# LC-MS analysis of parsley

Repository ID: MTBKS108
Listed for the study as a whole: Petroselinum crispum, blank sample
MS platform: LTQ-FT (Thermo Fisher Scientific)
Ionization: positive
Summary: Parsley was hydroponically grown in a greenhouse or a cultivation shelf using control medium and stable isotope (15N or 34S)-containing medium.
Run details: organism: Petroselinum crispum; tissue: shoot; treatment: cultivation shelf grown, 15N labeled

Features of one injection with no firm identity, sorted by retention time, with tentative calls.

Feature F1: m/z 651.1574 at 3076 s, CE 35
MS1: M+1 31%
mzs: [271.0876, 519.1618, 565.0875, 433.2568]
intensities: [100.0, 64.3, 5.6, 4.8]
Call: Ranked ion formulas (unconfirmed): C26H37O15P2+ (score 0.09, explains 91%). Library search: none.

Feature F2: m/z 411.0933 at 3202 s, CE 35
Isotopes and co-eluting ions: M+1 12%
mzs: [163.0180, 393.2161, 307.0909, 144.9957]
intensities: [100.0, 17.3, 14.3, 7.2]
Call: Ranked ion formulas (unconfirmed): C20H16FN4O3S+ (score 0.83, explains 80%). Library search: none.

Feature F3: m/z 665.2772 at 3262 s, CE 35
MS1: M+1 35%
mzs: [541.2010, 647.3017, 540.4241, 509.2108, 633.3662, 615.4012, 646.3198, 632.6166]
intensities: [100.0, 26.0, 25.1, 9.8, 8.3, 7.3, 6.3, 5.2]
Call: Ranked ion formulas (unconfirmed): C28H45N2O16+ (score 0.13, explains 40%). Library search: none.

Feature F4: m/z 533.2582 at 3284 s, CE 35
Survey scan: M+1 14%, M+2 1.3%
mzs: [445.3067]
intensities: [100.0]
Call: Ranked ion formulas (unconfirmed): C28H42N2O4PS+ (score 0.11, explains 84%). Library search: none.

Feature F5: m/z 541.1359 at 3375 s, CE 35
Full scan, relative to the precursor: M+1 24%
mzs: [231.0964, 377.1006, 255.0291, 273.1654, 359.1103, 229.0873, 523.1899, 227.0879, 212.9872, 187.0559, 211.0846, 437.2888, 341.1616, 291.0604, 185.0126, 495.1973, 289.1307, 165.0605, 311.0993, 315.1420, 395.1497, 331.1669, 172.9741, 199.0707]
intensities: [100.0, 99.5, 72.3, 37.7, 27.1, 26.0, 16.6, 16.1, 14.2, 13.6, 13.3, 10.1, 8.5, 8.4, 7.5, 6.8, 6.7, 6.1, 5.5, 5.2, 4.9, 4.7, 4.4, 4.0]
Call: Formula: undetermined. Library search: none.

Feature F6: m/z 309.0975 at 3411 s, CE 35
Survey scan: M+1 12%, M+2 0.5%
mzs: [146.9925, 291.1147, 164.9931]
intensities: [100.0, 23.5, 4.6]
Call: Ranked ion formulas (unconfirmed): C15H17O7+ (score 0.25, explains 49%). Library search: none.

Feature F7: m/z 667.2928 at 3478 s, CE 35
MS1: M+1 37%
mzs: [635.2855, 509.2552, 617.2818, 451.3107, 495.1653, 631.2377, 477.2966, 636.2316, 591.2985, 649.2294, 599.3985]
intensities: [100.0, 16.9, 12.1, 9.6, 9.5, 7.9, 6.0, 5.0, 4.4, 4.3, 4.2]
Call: Formula: undetermined. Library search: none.

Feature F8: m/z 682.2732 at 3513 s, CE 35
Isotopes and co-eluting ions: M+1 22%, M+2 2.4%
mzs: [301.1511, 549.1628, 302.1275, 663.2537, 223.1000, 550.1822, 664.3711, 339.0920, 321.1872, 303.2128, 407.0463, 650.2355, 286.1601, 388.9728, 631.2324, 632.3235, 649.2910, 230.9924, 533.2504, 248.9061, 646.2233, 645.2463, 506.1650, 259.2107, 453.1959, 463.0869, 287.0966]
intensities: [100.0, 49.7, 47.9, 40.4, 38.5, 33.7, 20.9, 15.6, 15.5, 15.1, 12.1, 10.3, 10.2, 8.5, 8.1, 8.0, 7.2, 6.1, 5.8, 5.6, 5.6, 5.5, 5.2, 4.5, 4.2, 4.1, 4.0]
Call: Ranked ion formulas (unconfirmed): C40H39F3N3O2S+ (score 0.33, explains 85%). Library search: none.

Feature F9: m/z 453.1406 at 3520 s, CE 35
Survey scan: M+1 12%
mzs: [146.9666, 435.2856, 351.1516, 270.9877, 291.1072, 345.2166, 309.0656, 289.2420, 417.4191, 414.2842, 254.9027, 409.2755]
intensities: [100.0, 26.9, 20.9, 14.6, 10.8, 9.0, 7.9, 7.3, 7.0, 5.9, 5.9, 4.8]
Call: Formula: undetermined. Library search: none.

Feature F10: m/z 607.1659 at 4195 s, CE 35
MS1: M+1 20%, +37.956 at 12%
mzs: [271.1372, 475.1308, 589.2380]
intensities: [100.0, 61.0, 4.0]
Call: Ranked ion formulas (unconfirmed): C20H37N2O15P2+ (score 0.45, explains 63%). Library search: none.

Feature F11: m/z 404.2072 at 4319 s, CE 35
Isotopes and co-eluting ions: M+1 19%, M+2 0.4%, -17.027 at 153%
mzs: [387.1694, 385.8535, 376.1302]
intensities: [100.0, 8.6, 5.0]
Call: Ranked ion formulas (unconfirmed): C22H30NO6+ (score 0.25, explains 42%). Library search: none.

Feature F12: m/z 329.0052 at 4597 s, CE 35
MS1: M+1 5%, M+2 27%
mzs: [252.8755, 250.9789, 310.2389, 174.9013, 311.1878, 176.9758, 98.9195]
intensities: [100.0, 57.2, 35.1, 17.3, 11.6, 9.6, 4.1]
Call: Likely inorganic or metal-containing ion.

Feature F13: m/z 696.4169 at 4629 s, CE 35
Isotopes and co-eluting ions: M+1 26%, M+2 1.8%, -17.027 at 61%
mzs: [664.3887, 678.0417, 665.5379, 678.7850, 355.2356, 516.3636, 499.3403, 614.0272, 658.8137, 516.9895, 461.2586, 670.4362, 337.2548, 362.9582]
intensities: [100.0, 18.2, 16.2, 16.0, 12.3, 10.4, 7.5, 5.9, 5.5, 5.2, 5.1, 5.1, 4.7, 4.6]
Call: Ranked ion formulas (unconfirmed): C33H62NO14+ (score 0.10, explains 37%). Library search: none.

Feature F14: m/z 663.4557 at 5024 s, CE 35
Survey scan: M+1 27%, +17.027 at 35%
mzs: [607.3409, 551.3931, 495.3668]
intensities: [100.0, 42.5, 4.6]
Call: Composition C42H64O4P+; not identified further. A better scan would help confirm this. Some main peaks are unassigned, so the spectrum may be mixed.

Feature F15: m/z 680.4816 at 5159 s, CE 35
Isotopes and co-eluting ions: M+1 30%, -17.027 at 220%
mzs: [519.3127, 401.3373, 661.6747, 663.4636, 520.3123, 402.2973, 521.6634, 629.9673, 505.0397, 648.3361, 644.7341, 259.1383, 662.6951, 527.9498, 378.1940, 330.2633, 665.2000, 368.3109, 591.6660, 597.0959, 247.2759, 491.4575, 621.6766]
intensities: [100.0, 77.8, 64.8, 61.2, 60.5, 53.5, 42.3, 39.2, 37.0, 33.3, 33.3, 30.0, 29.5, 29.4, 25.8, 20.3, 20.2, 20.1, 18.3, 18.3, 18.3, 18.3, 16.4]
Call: Composition C42H67NO4P+; not identified further. This ion alone may not settle the call. Some main peaks are unassigned, so the spectrum may be mixed.

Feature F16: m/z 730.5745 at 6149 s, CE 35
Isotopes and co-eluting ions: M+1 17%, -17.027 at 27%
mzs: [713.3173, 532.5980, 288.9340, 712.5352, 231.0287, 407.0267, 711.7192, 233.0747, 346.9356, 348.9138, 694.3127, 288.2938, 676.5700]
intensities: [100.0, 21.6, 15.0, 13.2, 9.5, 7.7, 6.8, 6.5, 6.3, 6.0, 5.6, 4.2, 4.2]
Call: Ion formula probably C41H81NO7P+. Some main peaks are unassigned, so the spectrum may be mixed.

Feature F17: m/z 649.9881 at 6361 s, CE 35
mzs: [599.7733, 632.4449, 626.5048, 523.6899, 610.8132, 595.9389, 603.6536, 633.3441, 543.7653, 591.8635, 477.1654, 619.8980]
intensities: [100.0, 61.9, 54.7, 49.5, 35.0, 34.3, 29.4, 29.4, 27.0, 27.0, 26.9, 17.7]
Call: Likely inorganic or metal-containing ion. The spectrum may be mixed.
